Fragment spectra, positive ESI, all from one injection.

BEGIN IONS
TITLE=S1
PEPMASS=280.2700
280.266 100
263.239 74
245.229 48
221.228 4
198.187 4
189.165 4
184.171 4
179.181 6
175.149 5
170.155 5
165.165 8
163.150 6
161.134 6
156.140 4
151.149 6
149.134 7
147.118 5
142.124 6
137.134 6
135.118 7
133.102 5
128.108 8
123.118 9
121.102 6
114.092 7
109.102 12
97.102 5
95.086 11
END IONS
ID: No annotation. Retention 2664 s.

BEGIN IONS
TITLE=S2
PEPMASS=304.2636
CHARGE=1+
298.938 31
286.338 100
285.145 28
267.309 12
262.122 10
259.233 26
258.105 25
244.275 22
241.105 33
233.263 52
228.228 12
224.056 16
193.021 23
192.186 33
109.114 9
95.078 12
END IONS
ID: The ion is C18H35NNaO+. This ion alone may not settle the call. Retention 2671 s.

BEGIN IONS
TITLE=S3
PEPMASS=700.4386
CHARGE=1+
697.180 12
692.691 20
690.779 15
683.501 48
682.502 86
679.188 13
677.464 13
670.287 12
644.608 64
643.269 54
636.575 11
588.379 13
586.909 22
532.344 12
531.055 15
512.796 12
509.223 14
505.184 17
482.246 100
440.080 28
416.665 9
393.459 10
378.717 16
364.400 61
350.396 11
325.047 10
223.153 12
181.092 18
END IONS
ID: Tentative composition C42H58N3O6+. This ion alone may not settle the call. Much of the strong signal is not assigned to this ion. Retention 2685 s.

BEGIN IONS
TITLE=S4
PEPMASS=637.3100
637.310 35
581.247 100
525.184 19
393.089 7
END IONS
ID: Formula candidates: C33H49O10S+ 0.56. If right, neutral C33H48O10S, [M+H]+. If C33H49O10S+: main product ions: 581.247 C29H41O10S+, 525.184 C25H33O10S+, 393.089 C15H21O10S+. Neutral losses: C4H8 to 581.247. Retention 2671 s.

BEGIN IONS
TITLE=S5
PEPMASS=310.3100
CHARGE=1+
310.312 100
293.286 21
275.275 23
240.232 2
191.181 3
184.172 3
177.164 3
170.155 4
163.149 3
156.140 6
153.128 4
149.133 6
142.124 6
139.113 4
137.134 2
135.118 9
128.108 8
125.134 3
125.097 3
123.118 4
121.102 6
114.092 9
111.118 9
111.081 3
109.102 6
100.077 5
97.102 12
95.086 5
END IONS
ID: By mass alone: 156.140 C9H18NO+, 142.124 C8H16NO+, 139.113 C9H15O+, 137.134 C10H17+, 128.108 C7H14NO+, 125.134 C9H17+, 125.097 C8H13O+, 123.118 C9H15+, 114.092 C6H12NO+, 111.118 C8H15+, 111.081 C7H11O+, 109.102 C8H13+, 100.077 C5H10NO+, 97.102 C7H13+, 95.086 C7H11+. Retention 2696 s.

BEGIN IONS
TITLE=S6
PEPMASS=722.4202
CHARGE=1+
722.420 100 precursor
532.283 37 C29H39N3NaO5+
213.127 15 C13H18NaO+
191.145 2 C13H19O+
END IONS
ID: Ion C42H57N3NaO6+, likely [M+Na]+ of C42H57N3O6; structure open. Likely class: Benzene and substituted derivatives. Confidence 0.89. Retention 2676 s.
Chance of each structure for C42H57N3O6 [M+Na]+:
  Antioxidant TH-1790, Cc1cc(C(C)(C)C)c(O)c(C)c1Cn1c(=O)n(Cc2c(C)cc(C(C)(C)C)c(O)c2C)c(=O)n(Cc2c(C)cc(C(C)(C)C)c(O)c2C)c1=O 30%
  CCc1cc(Cn2c(=O)n(Cc3cc(CC)c(O)c(C(C)(C)C)c3)c(=O)n(Cc3cc(CC)c(O)c(C(C)(C)C)c3)c2=O)cc(C(C)(C)C)c1O 4%
  CC(C)c1cc(Cn2c(=O)n(Cc3cc(C(C)C)c(O)c(C(C)C)c3)c(=O)n(Cc3cc(C(C)C)c(O)c(C(C)C)c3)c2=O)cc(C(C)C)c1O 4%
  something else 62%

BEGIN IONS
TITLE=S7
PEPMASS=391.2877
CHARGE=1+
377.137 4
373.351 9
293.303 12
149.134 9 C11H17+
149.024 100 C8H5O3+
148.991 5
147.117 4 C11H15+
147.022 4
137.134 4 C10H17+
137.097 4 C9H13O+
135.118 13 C10H15+
123.118 10 C9H15+
121.102 19 C9H13+
111.118 6 C8H15+
111.082 5 C7H11O+
109.102 24 C8H13+
107.086 7 C8H11+
100.113 4
97.102 8 C7H13+
97.066 11 C6H9O+
95.086 25 C7H11+
93.071 7 C7H9+
END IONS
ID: Ion C24H39O4+, likely [M+H]+ of C24H38O4; structure open. Confidence 0.85. Retention 2658 s.
Chance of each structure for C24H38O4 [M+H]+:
  Dioctyl Phthalate, CCCCCCCCOC(=O)c1ccccc1C(=O)OCCCCCCCC 11%
  18-prop-2-ynoyloxyoctadecyl prop-2-ynoate, C#CC(=O)OCCCCCCCCCCCCCCCCCCOC(=O)C#C 3%
  something else 86%

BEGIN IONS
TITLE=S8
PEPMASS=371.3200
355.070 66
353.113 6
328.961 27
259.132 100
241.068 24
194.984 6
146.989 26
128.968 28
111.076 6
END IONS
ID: Tentative composition C22H43O4+. This scan alone may not settle the call. Much of the strong signal is not assigned to this ion. Retention 2708 s.

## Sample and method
Species: Mus musculus
MS platform: LTQ Orbitrap Velos
Preparation in this study: Lipid extraction from about 2x10^5 dendritic cells; LC-MS in positive ion mode on an LTQ Orbitrap Velos.
Study design: Lipidomics of mouse dendritic cells infected with wild-type West Nile virus (NY strain), compared with mock-inoculated and untreated cells. Cells were sampled over a time course from 0 to 24 hours with two biological replicates per condition.
Method: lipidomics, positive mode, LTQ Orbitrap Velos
Time: 8 h
Material: dendritic cells
Treatment: West Nile virus wild type (WNV-NY)
Project: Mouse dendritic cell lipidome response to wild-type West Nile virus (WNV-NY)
Tags: omics, proteomics, West Nile virus
